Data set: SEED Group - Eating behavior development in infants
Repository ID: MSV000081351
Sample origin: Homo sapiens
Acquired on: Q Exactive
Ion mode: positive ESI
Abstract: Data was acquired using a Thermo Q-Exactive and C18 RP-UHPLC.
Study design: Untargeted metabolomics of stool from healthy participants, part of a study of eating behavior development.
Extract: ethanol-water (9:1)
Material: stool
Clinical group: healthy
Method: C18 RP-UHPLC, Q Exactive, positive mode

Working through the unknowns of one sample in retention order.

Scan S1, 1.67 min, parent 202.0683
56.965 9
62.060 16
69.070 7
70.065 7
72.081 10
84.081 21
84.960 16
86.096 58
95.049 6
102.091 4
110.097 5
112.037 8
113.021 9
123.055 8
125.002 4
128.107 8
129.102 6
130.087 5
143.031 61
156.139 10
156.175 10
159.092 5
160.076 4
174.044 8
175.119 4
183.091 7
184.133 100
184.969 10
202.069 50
The ion is C6H13NNaO5+. This ion alone may not settle the call.
Assigned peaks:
  202.069 = C6H13NNaO5+ (precursor)
  143.031 = C4H8NaO4+
  113.021 = C3H6NaO3+
  112.037 = C3H7NNaO2+
  95.049 = C6H7O+
  84.081 = C5H10N+
  72.081 = C4H10N+
  70.065 = C4H8N+
  69.070 = C5H9+
  62.060 = C2H8NO+

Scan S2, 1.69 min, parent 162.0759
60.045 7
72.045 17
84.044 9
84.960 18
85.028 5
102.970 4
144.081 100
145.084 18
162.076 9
Ion formula probably C6H12NO4+. Much of the strong signal is not assigned to this ion.

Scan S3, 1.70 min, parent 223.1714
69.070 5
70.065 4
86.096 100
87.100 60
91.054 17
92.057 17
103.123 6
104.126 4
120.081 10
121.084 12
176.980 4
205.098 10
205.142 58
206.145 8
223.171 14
By mass alone: 69.070 C5H9+. No confident formula. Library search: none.

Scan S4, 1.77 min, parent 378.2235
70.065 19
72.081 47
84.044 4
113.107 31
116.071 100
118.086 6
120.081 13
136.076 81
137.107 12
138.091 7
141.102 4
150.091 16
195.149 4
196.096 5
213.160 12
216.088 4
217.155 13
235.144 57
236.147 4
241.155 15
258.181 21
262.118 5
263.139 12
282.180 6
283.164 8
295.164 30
By mass alone: 150.091 C9H12NO+, 138.091 C8H12NO+, 137.107 C8H13N2+, 136.076 C8H10NO+, 120.081 C8H10N+, 118.086 C5H12NO2+, 116.071 C5H10NO2+, 113.107 C6H13N2+, 72.081 C4H10N+, 70.065 C4H8N+. Often a marker: 136.076 (tyrosine immonium), 70.065 (proline immonium); isomers are possible. Ranked ion formulas (unconfirmed): C16H32N3O7+ (100% of fragment height). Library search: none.

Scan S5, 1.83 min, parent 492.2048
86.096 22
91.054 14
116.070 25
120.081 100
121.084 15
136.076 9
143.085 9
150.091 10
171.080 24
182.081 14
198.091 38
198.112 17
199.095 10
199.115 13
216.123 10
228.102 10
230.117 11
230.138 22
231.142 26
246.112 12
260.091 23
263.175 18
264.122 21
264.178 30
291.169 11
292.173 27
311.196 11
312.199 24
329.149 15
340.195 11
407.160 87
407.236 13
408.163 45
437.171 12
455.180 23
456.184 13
Precursor loses 2 H2O to 456.184. By mass alone: 150.091 C9H12NO+, 143.085 C11H11+, 136.076 C8H10NO+, 120.081 C8H10N+, 116.070 C5H10NO2+, 91.054 C7H7+, 86.096 C5H12N+. Often a marker: 120.081 (phenylalanine immonium), 86.096 (leucine or isoleucine immonium); isomers are possible. No confident formula. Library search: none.

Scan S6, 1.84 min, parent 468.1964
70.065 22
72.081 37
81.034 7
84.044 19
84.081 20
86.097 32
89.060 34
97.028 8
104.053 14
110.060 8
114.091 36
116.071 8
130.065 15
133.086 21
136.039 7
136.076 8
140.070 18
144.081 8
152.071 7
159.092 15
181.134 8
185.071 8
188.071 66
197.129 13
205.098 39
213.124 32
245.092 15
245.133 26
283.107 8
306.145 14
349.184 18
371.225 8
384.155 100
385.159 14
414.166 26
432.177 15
Ion C21H30N3O9+, likely [M+H]+ of C21H29N3O9; structure open. This scan alone may not settle the call.
Ranked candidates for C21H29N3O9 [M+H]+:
  CC(O)C(NCC(=O)C(O)C(O)C(O)CO)C(=O)NC(Cc1c[nH]c2ccccc12)C(=O)O (in silico), p=10%
  something else, p=90%
Assigned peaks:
  432.177 = C21H26N3O7+
  414.166 = C21H24N3O6+
  384.155 = C20H22N3O5+
  306.145 = C15H20N3O4+
  245.133 = C19H17+
  245.092 = C13H13N2O3+
  213.124 = C10H17N2O3+
  205.098 = C11H13N2O2+
  197.129 = C10H17N2O2+
  188.071 = C11H10NO2+
  185.071 = C11H9N2O+
  181.134 = C10H17N2O+
  159.092 = C10H11N2+
  152.071 = C8H10NO2+
  144.081 = C10H10N+
  140.070 = C7H10NO2+
  136.076 = C8H10NO+
  136.039 = C7H6NO2+
  130.065 = C9H8N+
  116.071 = C5H10NO2+
  114.091 = C6H12NO+
  110.060 = C6H8NO+
  97.028 = C5H5O2+
  89.060 = C4H9O2+
  86.097 = C5H12N+
  84.081 = C5H10N+
  84.044 = C4H6NO+
  81.034 = C5H5O+
  72.081 = C4H10N+
  70.065 = C4H8N+

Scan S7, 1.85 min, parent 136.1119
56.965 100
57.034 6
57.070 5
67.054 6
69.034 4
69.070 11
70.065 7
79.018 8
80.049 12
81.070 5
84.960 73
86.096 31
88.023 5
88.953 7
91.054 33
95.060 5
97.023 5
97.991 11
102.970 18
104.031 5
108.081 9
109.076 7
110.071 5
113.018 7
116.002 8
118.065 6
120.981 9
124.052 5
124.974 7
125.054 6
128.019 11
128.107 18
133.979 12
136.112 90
Ion formula probably C9H14N+.

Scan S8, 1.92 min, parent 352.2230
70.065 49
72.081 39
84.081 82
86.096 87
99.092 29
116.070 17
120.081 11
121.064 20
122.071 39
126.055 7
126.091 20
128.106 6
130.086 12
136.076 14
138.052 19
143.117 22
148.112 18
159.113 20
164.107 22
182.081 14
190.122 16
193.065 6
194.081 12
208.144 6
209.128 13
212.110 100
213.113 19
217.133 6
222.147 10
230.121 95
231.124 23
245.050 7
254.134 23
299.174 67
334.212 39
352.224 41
Precursor loses H2O to 334.212. By mass alone: 164.107 C10H14NO+, 159.113 C7H15N2O2+, 148.112 C10H14N+, 136.076 C8H10NO+, 130.086 C6H12NO2+, 126.055 C6H8NO2+, 122.071 C6H8N3+, 120.081 C8H10N+, 116.070 C5H10NO2+, 99.092 C5H11N2+, 86.096 C5H12N+, 84.081 C5H10N+, 72.081 C4H10N+, 70.065 C4H8N+. Often a marker: 86.096 (leucine or isoleucine immonium), 84.081 (lysine or pipecolate immonium), 70.065 (proline immonium); isomers are possible. No confident formula. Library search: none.

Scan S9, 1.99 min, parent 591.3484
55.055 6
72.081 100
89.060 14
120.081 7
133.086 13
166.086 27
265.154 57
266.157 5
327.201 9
Ranked ion formulas (unconfirmed): C28H51N2O11+ (90% of fragment height). If C28H51N2O11+: fragments: 327.201 C14H31O8+, 265.154 C14H21N2O3+, 166.086 C9H12NO2+, 120.081 C8H10N+, 89.060 C4H9O2+, 72.081 C4H10N+, 55.055 C4H7+. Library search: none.

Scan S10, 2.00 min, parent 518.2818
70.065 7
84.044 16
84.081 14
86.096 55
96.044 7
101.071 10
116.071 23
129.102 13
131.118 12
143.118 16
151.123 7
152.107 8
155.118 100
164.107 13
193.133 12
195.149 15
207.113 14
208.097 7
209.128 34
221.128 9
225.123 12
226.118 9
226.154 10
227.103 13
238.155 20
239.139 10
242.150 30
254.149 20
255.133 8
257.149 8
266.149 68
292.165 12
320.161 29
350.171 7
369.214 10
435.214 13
By mass alone: 164.107 C10H14NO+, 155.118 C8H15N2O+, 152.107 C9H14NO+, 151.123 C9H15N2+, 143.118 C7H15N2O+, 131.118 C6H15N2O+, 129.102 C6H13N2O+, 116.071 C5H10NO2+, 101.071 C4H9N2O+, 96.044 C5H6NO+, 86.096 C5H12N+, 84.081 C5H10N+, 84.044 C4H6NO+, 70.065 C4H8N+. Often a marker: 86.096 (leucine or isoleucine immonium), 84.044 (glutamate or glutamine fragment); isomers are possible. Ranked ion formulas (unconfirmed): C22H40N5O9+ (96% of fragment height). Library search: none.

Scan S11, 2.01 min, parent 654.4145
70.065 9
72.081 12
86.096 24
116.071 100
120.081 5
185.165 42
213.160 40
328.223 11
By mass alone: 116.071 C5H10NO2+, 86.096 C5H12N+, 72.081 C4H10N+, 70.065 C4H8N+. Often a marker: 86.096 (leucine or isoleucine immonium); isomers are possible. No confident formula. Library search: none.

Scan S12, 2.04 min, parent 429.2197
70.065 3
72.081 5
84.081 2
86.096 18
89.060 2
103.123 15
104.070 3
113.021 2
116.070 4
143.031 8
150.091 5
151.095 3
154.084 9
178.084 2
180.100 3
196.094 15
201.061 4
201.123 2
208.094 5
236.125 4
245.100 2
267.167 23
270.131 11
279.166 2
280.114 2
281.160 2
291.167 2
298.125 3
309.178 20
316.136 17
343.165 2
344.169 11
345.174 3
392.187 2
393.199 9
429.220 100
Ion C18H34N2NaO8+, likely [M+Na]+ of C18H34N2O8; structure open. Class: Carboxylic acids and derivatives. This scan alone may not settle the call.
Assigned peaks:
  429.220 = C18H34N2NaO8+ (precursor)
  344.169 = C14H27NNaO7+
  316.136 = C12H23NNaO7+
  309.178 = C14H26N2NaO4+
  298.125 = C12H21NNaO6+
  291.167 = C14H24N2NaO3+
  281.160 = C12H25O7+
  270.131 = C11H21NNaO5+
  267.167 = C12H24N2NaO3+
  245.100 = C9H18NaO6+
  236.125 = C11H19NNaO3+
  208.094 = C9H15NNaO3+
  201.123 = C9H17N2O3+
  201.061 = C5H13O8+
  196.094 = C8H15NNaO3+
  180.100 = C8H15NNaO2+
  178.084 = C8H13NNaO2+
  154.084 = C6H13NNaO2+
  150.091 = C9H12NO+
  143.031 = C4H8NaO4+
  116.070 = C5H10NO2+
  113.021 = C3H6NaO3+
  104.070 = C4H10NO2+
  103.123 = C5H15N2+
  89.060 = C4H9O2+
  86.096 = C5H12N+
  84.081 = C5H10N+
  72.081 = C4H10N+
  70.065 = C4H8N+

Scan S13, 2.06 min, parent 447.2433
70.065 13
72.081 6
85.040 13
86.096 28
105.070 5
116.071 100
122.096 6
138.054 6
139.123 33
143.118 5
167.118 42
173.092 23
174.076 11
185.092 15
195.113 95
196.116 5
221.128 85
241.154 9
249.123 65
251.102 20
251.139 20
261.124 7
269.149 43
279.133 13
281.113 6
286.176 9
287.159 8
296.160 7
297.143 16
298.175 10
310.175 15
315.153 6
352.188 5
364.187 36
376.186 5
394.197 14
Ion formula probably C19H35N4O8+. This scan alone may not settle the call.
Assigned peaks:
  394.197 = C19H28N3O6+
  376.186 = C19H26N3O5+
  364.187 = C18H26N3O5+
  352.188 = C17H26N3O5+
  310.175 = C15H24N3O4+
  298.175 = C14H24N3O4+
  297.143 = C14H21N2O5+
  296.160 = C14H22N3O4+
  286.176 = C13H24N3O4+
  269.149 = C13H21N2O4+
  251.139 = C13H19N2O3+
  241.154 = C12H21N2O3+
  221.128 = C12H17N2O2+
  195.113 = C10H15N2O2+
  185.092 = C8H13N2O3+
  174.076 = C7H12NO4+
  173.092 = C7H13N2O3+
  167.118 = C9H15N2O+
  143.118 = C7H15N2O+
  139.123 = C8H15N2+
  138.054 = C7H8NO2+
  122.096 = C8H12N+
  116.071 = C5H10NO2+
  105.070 = C8H9+
  86.096 = C5H12N+
  85.040 = C3H5N2O+
  72.081 = C4H10N+
  70.065 = C4H8N+

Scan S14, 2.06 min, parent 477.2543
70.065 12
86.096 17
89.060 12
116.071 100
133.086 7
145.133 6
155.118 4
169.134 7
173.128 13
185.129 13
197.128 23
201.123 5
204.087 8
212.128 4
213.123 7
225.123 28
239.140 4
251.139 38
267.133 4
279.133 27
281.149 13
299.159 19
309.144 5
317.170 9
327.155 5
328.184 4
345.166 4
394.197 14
By mass alone: 173.128 C8H17N2O2+, 169.134 C9H17N2O+, 145.133 C7H17N2O+, 116.071 C5H10NO2+, 89.060 C4H9O2+, 86.096 C5H12N+, 70.065 C4H8N+. Often a marker: 86.096 (leucine or isoleucine immonium); isomers are possible. Ranked ion formulas (unconfirmed): C20H37N4O9+ (91% of fragment height). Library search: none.

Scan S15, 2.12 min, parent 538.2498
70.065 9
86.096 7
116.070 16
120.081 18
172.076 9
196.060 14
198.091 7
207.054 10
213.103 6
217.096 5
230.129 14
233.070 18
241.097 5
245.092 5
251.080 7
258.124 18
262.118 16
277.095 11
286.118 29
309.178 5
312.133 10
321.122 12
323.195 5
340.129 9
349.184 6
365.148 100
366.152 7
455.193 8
By mass alone: 120.081 C8H10N+, 116.070 C5H10NO2+, 86.096 C5H12N+, 70.065 C4H8N+. Often a marker: 120.081 (phenylalanine immonium); isomers are possible. No confident formula. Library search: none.
